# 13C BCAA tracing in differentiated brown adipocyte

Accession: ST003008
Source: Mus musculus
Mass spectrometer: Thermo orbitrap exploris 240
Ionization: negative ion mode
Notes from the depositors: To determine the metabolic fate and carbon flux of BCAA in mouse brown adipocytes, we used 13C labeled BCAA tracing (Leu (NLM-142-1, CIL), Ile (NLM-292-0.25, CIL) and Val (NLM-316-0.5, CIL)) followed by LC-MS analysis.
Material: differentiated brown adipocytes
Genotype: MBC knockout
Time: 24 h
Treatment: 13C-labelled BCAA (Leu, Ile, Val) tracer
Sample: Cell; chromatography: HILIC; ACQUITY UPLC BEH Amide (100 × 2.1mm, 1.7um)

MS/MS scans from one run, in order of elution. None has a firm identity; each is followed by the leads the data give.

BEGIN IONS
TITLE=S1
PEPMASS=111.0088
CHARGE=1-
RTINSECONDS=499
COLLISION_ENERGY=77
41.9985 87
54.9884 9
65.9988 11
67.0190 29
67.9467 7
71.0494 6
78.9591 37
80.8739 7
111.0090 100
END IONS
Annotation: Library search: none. No formula scored well. Mass differences fit CO2 to 67.0190. By mass alone: 67.0190 C4H3O-.

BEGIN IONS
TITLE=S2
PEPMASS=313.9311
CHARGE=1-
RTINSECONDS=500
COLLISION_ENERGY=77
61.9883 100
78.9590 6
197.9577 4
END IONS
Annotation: Likely inorganic or metal-containing ion. This scan alone may not settle the call. Confidence 0.78.

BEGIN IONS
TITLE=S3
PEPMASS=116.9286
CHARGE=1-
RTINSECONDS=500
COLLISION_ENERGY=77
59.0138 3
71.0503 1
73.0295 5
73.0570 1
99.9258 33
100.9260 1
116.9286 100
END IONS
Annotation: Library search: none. No formula scored well.

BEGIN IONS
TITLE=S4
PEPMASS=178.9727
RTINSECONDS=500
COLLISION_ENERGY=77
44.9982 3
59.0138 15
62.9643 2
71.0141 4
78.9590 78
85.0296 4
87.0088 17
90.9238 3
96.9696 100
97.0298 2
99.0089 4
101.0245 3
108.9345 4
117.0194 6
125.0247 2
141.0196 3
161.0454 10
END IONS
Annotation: Likely salt cluster ion: C2H5O6PNa-. Confidence 0.95. The spectrum may be mixed.

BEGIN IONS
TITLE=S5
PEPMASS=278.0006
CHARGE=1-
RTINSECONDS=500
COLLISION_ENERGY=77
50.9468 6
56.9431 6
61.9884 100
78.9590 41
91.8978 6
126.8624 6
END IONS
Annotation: Likely inorganic or metal-containing ion. Confidence 0.65.

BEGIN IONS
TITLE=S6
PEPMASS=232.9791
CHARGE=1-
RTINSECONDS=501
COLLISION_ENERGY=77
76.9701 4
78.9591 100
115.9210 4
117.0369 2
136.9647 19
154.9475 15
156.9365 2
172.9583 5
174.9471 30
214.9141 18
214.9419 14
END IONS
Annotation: Likely inorganic or metal-containing ion. Confidence 0.80. The spectrum may be mixed.

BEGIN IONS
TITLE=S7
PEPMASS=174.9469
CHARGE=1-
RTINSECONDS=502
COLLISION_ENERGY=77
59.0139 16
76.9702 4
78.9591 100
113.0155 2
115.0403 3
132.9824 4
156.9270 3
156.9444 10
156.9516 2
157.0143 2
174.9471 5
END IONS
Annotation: Likely inorganic or metal-containing ion. Confidence 0.80. The spectrum may be mixed.

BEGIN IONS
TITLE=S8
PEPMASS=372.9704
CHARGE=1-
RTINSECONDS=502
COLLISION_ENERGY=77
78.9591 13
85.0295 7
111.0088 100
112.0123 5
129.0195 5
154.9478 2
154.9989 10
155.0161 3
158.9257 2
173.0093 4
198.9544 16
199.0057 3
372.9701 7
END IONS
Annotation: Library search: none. No formula scored well. By mass alone: 111.0088 C5H3O3-, 85.0295 C4H5O2-.

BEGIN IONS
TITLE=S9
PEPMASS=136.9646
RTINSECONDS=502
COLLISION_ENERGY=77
76.9700 2
78.9591 99 O3P-
94.9807 4
136.9646 100 C2H2O5P- precursor
END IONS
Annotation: Best ion formula, uncertain: C2H2O5P-. Confidence 0.72.
Candidates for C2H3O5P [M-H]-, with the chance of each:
O=C1COP(=O)(O)O1 (in silico), p=0.11
not listed, p=0.89

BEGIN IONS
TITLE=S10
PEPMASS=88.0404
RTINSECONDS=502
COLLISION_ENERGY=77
41.0033 4 C2HO-
43.0189 18 C2H3O-
59.0138 3 C2H3O2-
60.9931 2
71.0139 2 C3H3O2-
88.0404 100 C3H6NO2- precursor
END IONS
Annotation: [M-H]- of C3H7NO2; best candidate, uncertain: Lactamide, CC(O)C(N)=O. Confidence 0.66.
Candidates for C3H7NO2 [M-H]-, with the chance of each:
Lactamide, CC(O)C(N)=O, p=0.66
Alanine, CC(N)C(=O)O, p=0.04
not listed, p=0.30

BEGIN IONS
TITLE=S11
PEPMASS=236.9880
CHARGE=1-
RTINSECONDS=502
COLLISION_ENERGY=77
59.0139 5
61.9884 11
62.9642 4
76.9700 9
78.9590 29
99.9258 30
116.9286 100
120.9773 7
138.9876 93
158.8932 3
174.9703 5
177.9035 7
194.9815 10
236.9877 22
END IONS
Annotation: Likely inorganic or metal-containing ion. Confidence 0.80.

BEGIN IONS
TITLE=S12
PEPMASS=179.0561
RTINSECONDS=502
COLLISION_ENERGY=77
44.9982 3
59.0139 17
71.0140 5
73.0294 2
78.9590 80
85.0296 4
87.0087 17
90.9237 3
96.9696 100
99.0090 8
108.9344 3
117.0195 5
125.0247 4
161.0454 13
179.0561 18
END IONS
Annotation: The ion is C6H11O6-. Much of the strong signal is not assigned to this ion. The spectrum may be mixed.

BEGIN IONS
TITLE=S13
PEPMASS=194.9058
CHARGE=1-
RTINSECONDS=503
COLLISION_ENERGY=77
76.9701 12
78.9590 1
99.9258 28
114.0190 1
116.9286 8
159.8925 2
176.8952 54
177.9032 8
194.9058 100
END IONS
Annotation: Likely inorganic or metal-containing ion. Confidence 0.80.

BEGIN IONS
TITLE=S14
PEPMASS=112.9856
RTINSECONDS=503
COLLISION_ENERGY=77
68.9958 100 CF3-
95.9524 5
112.9857 14 C2F3O2- precursor
END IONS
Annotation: [M-H]- of C2HF3O2, probably Trifluoroacetic acid, O=C(O)C(F)(F)F. Class: Carboxylic acids and derivatives. Confidence 0.82.
Candidates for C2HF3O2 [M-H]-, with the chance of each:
Trifluoroacetic acid, O=C(O)C(F)(F)F, p=0.82
not listed, p=0.18

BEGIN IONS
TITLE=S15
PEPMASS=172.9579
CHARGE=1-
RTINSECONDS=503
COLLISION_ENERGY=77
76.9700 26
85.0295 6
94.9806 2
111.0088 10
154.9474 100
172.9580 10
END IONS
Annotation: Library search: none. Candidate ion formulas, none certain: C5H2ClN2OS-, score 0.10. Mass differences fit H2O to 154.9474.

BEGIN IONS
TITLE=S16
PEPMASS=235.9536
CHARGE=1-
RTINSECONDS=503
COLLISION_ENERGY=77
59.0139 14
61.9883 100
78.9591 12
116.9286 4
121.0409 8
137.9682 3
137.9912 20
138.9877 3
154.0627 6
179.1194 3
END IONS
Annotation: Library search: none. No formula scored well.

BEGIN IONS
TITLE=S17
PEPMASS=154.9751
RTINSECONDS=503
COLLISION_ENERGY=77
59.0139 53 C2H3O2-
76.9701 7
78.9591 100 O3P-
96.9696 13 H2O4P-
154.9755 5 C2H4O6P- precursor
END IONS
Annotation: [M-H]- of C2H5O6P; best candidate, uncertain: 2-Phosphoglycolic Acid, O=C(O)COP(=O)(O)O. Confidence 0.70. The spectrum may be mixed.
Candidates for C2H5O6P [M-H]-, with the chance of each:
2-Phosphoglycolic Acid, O=C(O)COP(=O)(O)O, p=0.70
not listed, p=0.30

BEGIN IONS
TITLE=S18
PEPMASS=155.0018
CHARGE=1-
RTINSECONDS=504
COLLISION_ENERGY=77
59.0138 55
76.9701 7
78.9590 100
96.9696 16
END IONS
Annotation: Likely inorganic or metal-containing ion. Confidence 0.80.

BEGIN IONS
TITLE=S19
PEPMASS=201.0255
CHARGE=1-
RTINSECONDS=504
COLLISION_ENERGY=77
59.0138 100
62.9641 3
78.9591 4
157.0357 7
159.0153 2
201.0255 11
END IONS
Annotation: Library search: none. Candidate ion formulas, none certain: C5H13O4S2-, score 0.10.

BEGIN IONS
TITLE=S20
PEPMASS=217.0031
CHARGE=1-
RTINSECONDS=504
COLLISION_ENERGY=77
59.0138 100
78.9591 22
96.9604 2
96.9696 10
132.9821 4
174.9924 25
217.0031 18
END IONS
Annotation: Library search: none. Candidate ion formulas, none certain: C4H11O6P2-, score 0.21. Mass differences fit C2H2O to 174.9924. By mass alone: 59.0138 C2H3O2-.

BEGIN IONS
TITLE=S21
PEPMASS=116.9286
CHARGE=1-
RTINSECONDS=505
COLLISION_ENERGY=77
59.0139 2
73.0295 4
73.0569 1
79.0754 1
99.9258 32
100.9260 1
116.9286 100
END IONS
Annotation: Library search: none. No formula scored well.

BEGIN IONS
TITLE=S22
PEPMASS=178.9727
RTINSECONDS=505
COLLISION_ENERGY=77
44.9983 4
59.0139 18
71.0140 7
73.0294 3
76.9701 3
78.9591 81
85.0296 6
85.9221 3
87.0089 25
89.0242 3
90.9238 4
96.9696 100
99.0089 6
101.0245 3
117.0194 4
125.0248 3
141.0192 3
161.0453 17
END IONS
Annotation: Likely salt cluster ion: C2H5O6PNa-. Confidence 0.95. The spectrum may be mixed.

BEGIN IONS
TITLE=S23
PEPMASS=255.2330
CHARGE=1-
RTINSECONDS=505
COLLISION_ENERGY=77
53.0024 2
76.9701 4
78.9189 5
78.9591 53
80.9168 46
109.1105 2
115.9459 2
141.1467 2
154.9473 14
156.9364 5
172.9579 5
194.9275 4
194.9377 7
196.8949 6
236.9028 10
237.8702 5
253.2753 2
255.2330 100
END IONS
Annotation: Best ion formula, uncertain: C16H31O2-. Much of the strong signal is not assigned to this ion. The spectrum may be mixed.

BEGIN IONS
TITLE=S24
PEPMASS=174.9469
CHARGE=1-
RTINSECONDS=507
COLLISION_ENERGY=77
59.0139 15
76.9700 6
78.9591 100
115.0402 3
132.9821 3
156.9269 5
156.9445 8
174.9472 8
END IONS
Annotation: Likely inorganic or metal-containing ion. Confidence 0.80.

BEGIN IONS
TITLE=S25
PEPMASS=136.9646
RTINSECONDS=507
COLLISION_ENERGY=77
78.9591 92 O3P-
93.0346 3
94.9806 5
111.9375 3
136.9646 100 C2H2O5P- precursor
END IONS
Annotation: Best ion formula, uncertain: C2H2O5P-. Confidence 0.72.
Candidates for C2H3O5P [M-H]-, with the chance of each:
O=C1COP(=O)(O)O1 (in silico), p=0.11
not listed, p=0.89
